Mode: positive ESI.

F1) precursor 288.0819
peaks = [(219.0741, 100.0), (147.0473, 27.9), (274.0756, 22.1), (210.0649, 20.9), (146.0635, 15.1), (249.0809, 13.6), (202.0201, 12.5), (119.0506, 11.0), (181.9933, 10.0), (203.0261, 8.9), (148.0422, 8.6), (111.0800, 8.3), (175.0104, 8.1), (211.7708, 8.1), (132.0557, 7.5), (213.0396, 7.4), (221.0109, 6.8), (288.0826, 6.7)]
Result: Ion formula probably C13H15NNaO5+. This ion alone may not settle the call. Some main peaks are unassigned, so the spectrum may be mixed. RT = 144 s

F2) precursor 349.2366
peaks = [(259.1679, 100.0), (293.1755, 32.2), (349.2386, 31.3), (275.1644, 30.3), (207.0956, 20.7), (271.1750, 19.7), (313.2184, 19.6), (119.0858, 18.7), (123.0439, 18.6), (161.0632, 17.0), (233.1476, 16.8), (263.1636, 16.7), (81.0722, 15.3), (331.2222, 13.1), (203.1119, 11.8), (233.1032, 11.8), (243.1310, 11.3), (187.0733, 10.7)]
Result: Ion formula probably C21H33O4+. (p = 0.89). RT = 212 s.
Fragment ions: 119.0858 C9H11+; 123.0439 C7H7O2+; 187.0733 C12H11O2+; 259.1679 C17H23O2+; 263.1636 C16H23O3+; 275.1644 C17H23O3+; 293.1755 C17H25O4+; 313.2184 C21H29O2+; 349.2386 precursor
Candidates for C21H32O4 [M+H]+, with the chance of each: Cannabiripsol, CCCCCc1cc(O)c2c(c1)OC(C)(C)C1CCC(C)(O)C(O)C21, p=22%; other, p=78%

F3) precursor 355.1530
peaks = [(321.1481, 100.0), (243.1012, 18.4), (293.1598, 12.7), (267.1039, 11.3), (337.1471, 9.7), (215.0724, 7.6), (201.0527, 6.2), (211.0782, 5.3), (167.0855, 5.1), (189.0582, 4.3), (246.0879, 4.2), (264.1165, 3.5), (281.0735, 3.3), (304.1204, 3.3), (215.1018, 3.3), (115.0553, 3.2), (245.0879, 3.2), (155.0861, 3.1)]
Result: Ion formula probably C21H23O5+. A better scan would help confirm this. RT = 223 s

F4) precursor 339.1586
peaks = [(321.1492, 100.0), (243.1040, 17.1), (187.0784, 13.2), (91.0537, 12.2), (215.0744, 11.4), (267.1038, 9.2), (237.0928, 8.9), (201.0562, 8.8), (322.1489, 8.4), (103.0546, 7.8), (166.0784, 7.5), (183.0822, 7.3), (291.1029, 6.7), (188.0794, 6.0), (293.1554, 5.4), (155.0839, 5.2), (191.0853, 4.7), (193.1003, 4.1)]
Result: Likely formula C21H22O4 ([M+H]+, ion C21H23O4+). (p = 0.76). RT = 224 s.
Fragment ions: 91.0537 C7H7+; 103.0546 C8H7+; 155.0839 C12H11+; 183.0822 C13H11O+; 191.0853 C15H11+; 193.1003 C15H13+; 201.0562 C12H9O3+; 237.0928 C16H13O2+; 243.1040 C15H15O3+; 267.1038 C17H15O3+; 291.1029 C19H15O3+; 293.1554 C20H21O2+; 321.1492 C21H21O3+
Candidates for C21H22O4 [M+H]+, with the chance of each: 3-hydroxy-5-methoxy-6-prenylstilbene-2-carboxylic acid, COc1cc(O)c(C(=O)O)c(C=Cc2ccccc2)c1CC=C(C)C, p=7%; C=C(C)C1Cc2c(OC)cc(CCc3ccccc3)c(C(=O)O)c2O1 (in silico), p=7%; COc1cc(CCc2ccccc2)c(C(=O)O)c2c1CC=C(C)CO2 (in silico), p=3%; other, p=83%

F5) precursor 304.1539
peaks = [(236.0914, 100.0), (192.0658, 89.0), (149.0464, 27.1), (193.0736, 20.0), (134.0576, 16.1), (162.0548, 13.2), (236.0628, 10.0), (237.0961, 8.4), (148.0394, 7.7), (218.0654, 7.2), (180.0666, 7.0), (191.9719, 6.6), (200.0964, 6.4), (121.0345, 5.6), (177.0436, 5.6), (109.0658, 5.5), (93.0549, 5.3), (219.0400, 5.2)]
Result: Ion formula probably C17H22NO4+. (p = 0.55). RT = 241 s.
Fragment ions: 93.0549 C3H9O3+; 109.0658 C7H9O+; 148.0394 C8H6NO2+; 162.0548 C9H8NO2+; 180.0666 C9H10NO3+; 192.0658 C10H10NO3+; 236.0914 C12H14NO4+

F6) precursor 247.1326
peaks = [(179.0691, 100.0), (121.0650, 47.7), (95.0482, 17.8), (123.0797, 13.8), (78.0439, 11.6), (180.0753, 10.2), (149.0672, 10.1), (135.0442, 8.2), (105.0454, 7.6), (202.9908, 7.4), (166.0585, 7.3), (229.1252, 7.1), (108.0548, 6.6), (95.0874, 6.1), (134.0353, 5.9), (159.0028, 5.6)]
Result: Ion formula probably C15H19O3+. (p = 0.81). RT = 254 s.
Fragment ions: 95.0482 C6H7O+; 95.0874 C7H11+; 121.0650 C8H9O+; 123.0797 C8H11O+; 135.0442 C8H7O2+; 179.0691 C10H11O3+

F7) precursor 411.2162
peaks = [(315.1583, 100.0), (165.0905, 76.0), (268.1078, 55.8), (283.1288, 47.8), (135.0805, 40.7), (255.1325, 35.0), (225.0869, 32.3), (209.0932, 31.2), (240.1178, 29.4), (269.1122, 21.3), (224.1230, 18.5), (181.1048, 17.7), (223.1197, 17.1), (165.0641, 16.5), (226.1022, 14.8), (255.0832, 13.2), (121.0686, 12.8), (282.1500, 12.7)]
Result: Ion formula probably C25H31O5+. This ion alone may not settle the call. Some main peaks are unassigned, so the spectrum may be mixed. RT = 254 s

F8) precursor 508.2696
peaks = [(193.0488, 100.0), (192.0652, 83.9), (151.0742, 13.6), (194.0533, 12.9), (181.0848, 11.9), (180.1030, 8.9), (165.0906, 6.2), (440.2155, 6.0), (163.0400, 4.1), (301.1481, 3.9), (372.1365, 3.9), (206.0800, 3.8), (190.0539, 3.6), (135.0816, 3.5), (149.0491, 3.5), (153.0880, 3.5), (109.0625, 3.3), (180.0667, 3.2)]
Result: Ion formula probably C30H38NO6+. This ion alone may not settle the call. (p = 0.57). RT = 269 s.
Fragment ions: 151.0742 C9H11O2+; 163.0400 C9H7O3+; 165.0906 C10H13O2+; 180.1030 C10H14NO2+; 181.0848 C10H13O3+; 192.0652 C10H10NO3+; 193.0488 C10H9O4+

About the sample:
Instrument: Maxis II HD Bruker q-TOF
Study design: A spectral library of natural product standards from the NIH NGC collection, analysed by untargeted LC-MS/MS in positive ionization mode. Each run is a pooled well of pure compounds from a 96-well plate, so there are no experimental groups to compare.
Run type: standard
Material: 7-hydroxy-3-(hydroxymethyl)-5-methylisochromen-1-one
Study: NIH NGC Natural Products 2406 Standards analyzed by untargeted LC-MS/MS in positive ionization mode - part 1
